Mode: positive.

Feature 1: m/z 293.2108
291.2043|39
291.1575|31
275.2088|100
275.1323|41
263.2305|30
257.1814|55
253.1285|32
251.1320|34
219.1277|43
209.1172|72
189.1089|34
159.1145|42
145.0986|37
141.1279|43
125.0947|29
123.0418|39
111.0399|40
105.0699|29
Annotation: Tentative composition C18H29O3+. Much of the strong signal is not assigned to this ion. RT = 229 s

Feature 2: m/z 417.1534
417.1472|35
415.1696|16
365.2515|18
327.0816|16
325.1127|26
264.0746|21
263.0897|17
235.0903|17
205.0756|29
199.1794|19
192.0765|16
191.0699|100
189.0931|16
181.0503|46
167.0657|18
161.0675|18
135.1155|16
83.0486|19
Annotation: Tentative composition C22H25O8+. This spectrum alone may not be enough to confirm it. RT = 230 s

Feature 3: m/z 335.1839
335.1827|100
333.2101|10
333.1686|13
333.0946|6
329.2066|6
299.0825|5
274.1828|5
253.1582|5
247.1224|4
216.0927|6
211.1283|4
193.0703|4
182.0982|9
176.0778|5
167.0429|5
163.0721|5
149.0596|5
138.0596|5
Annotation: Tentative composition C17H28NaO5+. A better scan would help confirm this. RT = 231 s

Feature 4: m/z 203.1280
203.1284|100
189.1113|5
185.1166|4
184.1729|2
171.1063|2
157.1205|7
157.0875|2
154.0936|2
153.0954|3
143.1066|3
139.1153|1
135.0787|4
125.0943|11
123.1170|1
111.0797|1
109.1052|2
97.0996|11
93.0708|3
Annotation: C10H19O4+; most likely C10H18O4 as [M+H]+. No structure assigned. RT = 232 s.
Peak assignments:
  m/z 203.1284 precursor
  m/z 189.1113 C9H17O4+ loss of CH2
  m/z 185.1166 C10H17O3+ loss of H2O
  m/z 157.1205 C9H17O2+ loss of CH2O2
  m/z 143.1066 C8H15O2+ loss of C2H4O2
  m/z 135.0787 C9H11O+ loss of CH8O3
  m/z 123.1170 C9H15+ loss of CH4O4
  m/z 111.0797 C7H11O+ loss of C3H8O3
  m/z 97.0996 C7H13+
  m/z 93.0708 C7H9+
Chance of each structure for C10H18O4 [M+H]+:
  COC(=O)CCCCCCCC(=O)O, p=48%
  Sebacic acid, O=C(O)CCCCCCCCC(=O)O, p=19%
  other, p=33%

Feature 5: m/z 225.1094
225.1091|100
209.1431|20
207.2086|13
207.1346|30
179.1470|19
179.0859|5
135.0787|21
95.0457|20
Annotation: Tentative composition C10H18NaO4+. A better scan would help confirm this. RT = 235 s

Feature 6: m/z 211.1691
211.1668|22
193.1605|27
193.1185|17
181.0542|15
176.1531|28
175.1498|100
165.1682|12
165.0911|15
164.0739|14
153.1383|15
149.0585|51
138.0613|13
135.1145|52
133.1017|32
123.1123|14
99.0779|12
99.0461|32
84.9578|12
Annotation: Tentative composition C13H23O2+. Much of the strong signal is not assigned to this ion. RT = 236 s

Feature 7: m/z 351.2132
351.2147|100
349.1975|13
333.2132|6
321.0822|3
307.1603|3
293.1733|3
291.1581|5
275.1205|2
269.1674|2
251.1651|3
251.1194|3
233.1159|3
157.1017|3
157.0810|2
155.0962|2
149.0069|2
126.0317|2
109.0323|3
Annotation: Tentative composition C20H31O5+. A better scan would help confirm this. RT = 237 s

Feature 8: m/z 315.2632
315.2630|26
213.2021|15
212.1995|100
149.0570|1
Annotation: [M+H]+ of C17H34N2O3; best candidate, uncertain: 2-[3-(decanoylamino)propyl-dimethylazaniumyl]acetate, CCCCCCCCCC(=O)NCCC[N+](C)(C)CC(=O)[O-]. RT = 239 s.
Peak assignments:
  m/z 315.2630 precursor
  m/z 212.1995 C13H26NO+
Chance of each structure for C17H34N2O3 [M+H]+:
  2-[3-(decanoylamino)propyl-dimethylazaniumyl]acetate, CCCCCCCCCC(=O)NCCC[N+](C)(C)CC(=O)[O-], p=68%
  other, p=32%

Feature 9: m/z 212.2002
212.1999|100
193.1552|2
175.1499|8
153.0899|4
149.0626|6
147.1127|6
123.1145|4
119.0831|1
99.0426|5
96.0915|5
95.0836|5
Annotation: Tentative composition C13H26NO+. A better scan would help confirm this. RT = 239 s

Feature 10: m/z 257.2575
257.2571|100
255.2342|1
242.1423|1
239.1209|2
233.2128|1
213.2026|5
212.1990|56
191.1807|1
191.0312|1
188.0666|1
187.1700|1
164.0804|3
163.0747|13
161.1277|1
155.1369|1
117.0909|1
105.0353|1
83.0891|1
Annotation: [M+H]+ of C15H32N2O; best candidate, uncertain: N-[3-(dimethylamino)propyl]decanamide, CCCCCCCCCC(=O)NCCCN(C)C. Likely class: Fatty Acyls. RT = 242 s.
Peak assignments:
  m/z 257.2571 precursor
  m/z 212.1990 C13H26NO+ loss of C2H7N
Chance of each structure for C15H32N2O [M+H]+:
  N-[3-(dimethylamino)propyl]decanamide, CCCCCCCCCC(=O)NCCCN(C)C, p=70%
  other, p=30%

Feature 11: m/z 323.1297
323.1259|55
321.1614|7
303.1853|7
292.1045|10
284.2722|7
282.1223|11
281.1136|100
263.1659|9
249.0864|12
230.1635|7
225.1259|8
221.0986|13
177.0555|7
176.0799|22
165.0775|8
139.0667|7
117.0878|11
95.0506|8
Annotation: Tentative composition C20H19O4+. A better scan would help confirm this. Much of the strong signal is not assigned to this ion. RT = 242 s

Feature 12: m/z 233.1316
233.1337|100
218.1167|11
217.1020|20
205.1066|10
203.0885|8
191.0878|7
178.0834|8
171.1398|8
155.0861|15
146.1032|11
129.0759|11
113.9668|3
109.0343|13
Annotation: Ion formula C18H17+; adduct and structure open. A better scan would help confirm this. RT = 246 s

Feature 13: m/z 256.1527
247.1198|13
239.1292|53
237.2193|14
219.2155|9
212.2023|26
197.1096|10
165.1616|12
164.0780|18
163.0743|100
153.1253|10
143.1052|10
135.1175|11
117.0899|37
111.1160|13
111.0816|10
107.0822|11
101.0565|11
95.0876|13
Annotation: Tentative composition C13H22NO4+. A better scan would help confirm this. RT = 248 s

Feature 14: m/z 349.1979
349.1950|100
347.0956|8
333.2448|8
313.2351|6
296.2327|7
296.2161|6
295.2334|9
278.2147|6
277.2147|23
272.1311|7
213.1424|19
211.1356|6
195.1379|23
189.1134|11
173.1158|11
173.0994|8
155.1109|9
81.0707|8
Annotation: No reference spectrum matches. Formula: undetermined. Small ions: 81.0707 C6H9+. RT = 248 s

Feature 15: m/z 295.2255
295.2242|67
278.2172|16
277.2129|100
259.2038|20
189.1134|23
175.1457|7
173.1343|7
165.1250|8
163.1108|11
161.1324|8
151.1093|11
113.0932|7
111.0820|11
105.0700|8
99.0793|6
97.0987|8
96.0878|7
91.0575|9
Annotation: C18H31O3+; most likely C18H30O3 as [M+H]+. No structure assigned. Likely class: Fatty Acyls. RT = 248 s.
Peak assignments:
  m/z 295.2242 precursor
  m/z 277.2129 C18H29O2+ loss of H2O
  m/z 259.2038 C18H27O+ loss of 2 H2O
  m/z 163.1108 C11H15O+
  m/z 161.1324 C12H17+
  m/z 105.0700 C8H9+
  m/z 99.0793 C6H11O+

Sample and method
Sample origin: Homo sapiens
Mass spectrometer: maXis
Preparation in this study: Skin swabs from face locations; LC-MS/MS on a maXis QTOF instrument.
Treatment: Colgate facial cleanser
Time: day 1, 24 hours after first use
Material: facial skin swab
Data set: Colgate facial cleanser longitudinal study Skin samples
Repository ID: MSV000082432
